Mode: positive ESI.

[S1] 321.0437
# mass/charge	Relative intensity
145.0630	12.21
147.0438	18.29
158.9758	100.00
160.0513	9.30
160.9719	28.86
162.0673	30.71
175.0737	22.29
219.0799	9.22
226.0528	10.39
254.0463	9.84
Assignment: Best ion formula, uncertain: C17H15Cl2O2+. Estimated probability 0.69. Retention time: 4.3 min.
Peak formulas, by exact mass: 147.0438 C9H7O2+ (C8H8Cl2 lost); 158.9758 C7H5Cl2+ (C10H10O2 lost); 162.0673 C10H10O2+•; 219.0799 C16H11O+ (CH4Cl2O lost)

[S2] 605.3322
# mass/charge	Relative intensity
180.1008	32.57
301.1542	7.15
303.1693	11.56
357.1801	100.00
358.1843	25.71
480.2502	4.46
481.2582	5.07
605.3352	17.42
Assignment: Ion C34H45N4O6+, likely [M+H]+ of C34H44N4O6; structure open. Class: Tetrapyrroles and derivatives. Estimated probability 0.77. Retention time: 4.5 min.
Chance of each structure for C34H44N4O6 [M+H]+: C=CC1=C(C)C(Cc2[nH]c(CC3N=C(CC4NC(=O)C(C)C4=CC)C(C)=C3CCC(=O)O)c(CCC(=O)OC)c2C)NC1=O (0.14); something else (0.86)
Peak formulas, by exact mass: 180.1008 C10H14NO2+; 301.1542 C17H21N2O3+; 303.1693 C17H23N2O3+; 357.1801 C20H25N2O4+; 481.2582 C29H37O6+ (C5H8N4 lost); 605.3352 C34H45N4O6+ (precursor)

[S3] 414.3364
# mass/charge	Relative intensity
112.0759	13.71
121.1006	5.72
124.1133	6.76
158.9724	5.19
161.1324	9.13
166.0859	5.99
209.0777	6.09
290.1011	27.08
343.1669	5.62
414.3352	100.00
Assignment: Best ion formula, uncertain: C27H44NO2+. A better scan would help confirm this. Retention time: 4.6 min.

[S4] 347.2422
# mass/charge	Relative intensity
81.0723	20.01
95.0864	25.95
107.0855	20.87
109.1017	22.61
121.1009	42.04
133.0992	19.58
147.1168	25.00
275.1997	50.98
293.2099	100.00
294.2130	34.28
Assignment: Mass differences fit 3 H2O to 293.2099. Fragments with one fitting formula: 147.1168 C11H15+, 121.1009 C9H13+, 109.1017 C8H13+, 107.0855 C8H11+. Candidate ion formulas, none certain: C18H35O6+, score 0.47. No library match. Retention time: 4.6 min.

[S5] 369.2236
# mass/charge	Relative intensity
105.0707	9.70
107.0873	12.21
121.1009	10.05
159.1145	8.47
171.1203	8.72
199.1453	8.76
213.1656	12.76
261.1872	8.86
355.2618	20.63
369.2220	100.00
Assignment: Fragments with one fitting formula: 121.1009 C9H13+. No formula scored well. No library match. Retention time: 4.6 min.

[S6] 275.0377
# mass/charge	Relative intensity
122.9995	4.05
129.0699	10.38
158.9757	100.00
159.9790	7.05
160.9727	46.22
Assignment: Best ion formula, uncertain: C16H13Cl2+. Estimated probability 0.65. Retention time: 4.7 min.
Peak formulas, by exact mass: 122.9995 C7H4Cl+ (C9H9Cl lost); 129.0699 C10H9+ (C6H4Cl2 lost); 158.9757 C7H5Cl2+ (C9H8 lost)

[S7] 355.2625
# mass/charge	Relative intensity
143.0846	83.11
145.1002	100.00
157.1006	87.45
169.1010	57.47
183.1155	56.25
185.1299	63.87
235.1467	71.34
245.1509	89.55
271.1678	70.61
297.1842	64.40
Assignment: The ion is C24H35O2+. Retention time: 4.9 min.

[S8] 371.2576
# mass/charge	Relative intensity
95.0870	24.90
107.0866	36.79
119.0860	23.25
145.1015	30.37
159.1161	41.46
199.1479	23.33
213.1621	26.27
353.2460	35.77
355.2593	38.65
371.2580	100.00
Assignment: Ion C24H35O3+, likely [M+H-2H2O]+ of C24H38O5; structure open. Class: Steroids and steroid derivatives. Estimated probability 0.77. Retention time: 5.2 min.
Peak formulas, by exact mass: 119.0860 C9H11+; 145.1015 C11H13+; 159.1161 C12H15+; 199.1479 C15H19+ (C9H16O3 lost); 353.2460 C24H33O2+ (H2O lost); 371.2580 C24H35O3+ (precursor)

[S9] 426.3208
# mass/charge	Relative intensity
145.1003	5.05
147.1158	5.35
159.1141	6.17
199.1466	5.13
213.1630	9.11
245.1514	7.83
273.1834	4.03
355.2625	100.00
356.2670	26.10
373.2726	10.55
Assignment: [M+NH4]+ of C24H40O5; a weak lead is cholic acid, CC(CCC(=O)O)C1CCC2C3C(O)CC4CC(O)CCC4(C)C3CC(O)C12C or something close to it. Class: Steroids and steroid derivatives. A better scan would help confirm this. Estimated probability 0.54. Retention time: 5.3 min.
Chance of each structure for C24H40O5 [M+NH4]+: Muricholic acid, CC(CCC(=O)O)C1CCC2C3C(O)C(O)C4CC(O)CCC4(C)C3CCC12C (0.25); cholic acid, CC(CCC(=O)O)C1CCC2C3C(O)CC4CC(O)CCC4(C)C3CC(O)C12C (0.13); 3beta,5alpha,6beta-Trihydroxycholan-24-oic Acid, CC(CCC(=O)O)C1CCC2C3CC(O)C4(O)CC(O)CCC4(C)C3CCC12C (0.05); CC(CCC(=O)O)C1CC(O)C2C3CCC4CC(O)CCC4(C)C3C(O)CC12C (0.05); avicholic acid, CC(CCC(=O)O)C1C(O)CC2C3C(O)CC4CC(O)CCC4(C)C3CCC21C (0.04); something else (0.48)
Peak formulas, by exact mass: 145.1003 C11H13+; 147.1158 C11H15+; 213.1630 C16H21+; 355.2625 C24H35O2+ (H9NO3 lost); 373.2726 C24H37O3+ (2 H2O + NH3 lost)

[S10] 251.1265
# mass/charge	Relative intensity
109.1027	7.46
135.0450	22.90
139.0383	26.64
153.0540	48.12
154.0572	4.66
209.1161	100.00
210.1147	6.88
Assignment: Ion C14H19O4+, likely [M+H]+ of C14H18O4; structure open. Estimated probability 0.79. Retention time: 5.5 min.
Peak formulas, by exact mass: 139.0383 C7H7O3+ (C7H12O lost); 153.0540 C8H9O3+ (C6H10O lost); 209.1161 C12H17O3+ (C2H2O lost)

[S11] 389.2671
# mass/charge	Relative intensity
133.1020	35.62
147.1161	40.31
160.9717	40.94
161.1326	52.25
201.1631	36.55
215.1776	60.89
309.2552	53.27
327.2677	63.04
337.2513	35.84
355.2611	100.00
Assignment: The ion is C24H37O4+. Retention time: 5.5 min.

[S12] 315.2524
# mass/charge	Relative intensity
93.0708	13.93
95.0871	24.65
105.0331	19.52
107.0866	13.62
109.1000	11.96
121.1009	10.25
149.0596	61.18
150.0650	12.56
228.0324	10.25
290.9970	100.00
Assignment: Best ion formula, uncertain: C18H35O4+. The call may need more than this one scan. Retention time: 5.6 min.

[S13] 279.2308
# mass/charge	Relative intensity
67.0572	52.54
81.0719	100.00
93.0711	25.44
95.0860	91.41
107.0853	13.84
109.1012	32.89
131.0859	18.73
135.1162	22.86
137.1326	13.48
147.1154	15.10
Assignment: The ion is C18H31O2+. Retention time: 6.6 min.

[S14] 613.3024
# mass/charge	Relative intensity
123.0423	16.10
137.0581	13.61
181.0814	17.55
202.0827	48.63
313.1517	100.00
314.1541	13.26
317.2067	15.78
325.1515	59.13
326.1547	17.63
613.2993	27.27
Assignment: No formula scored well. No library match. Retention time: 6.8 min.

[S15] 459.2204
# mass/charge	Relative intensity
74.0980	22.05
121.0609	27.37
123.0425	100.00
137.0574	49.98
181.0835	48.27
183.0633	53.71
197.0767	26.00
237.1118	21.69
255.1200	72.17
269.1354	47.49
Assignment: No formula scored well. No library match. Retention time: 11.4 min.

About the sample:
Species: Homo sapiens
Mass spectrometer: maXis
Preparation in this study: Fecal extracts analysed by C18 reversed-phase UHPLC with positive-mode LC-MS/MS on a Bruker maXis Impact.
This injection: method: C18 RP-UHPLC, positive mode, Bruker maXis Impact; material: feces; treatment: ketone supplementation with ketogenic diet; time: post supplementation
Project: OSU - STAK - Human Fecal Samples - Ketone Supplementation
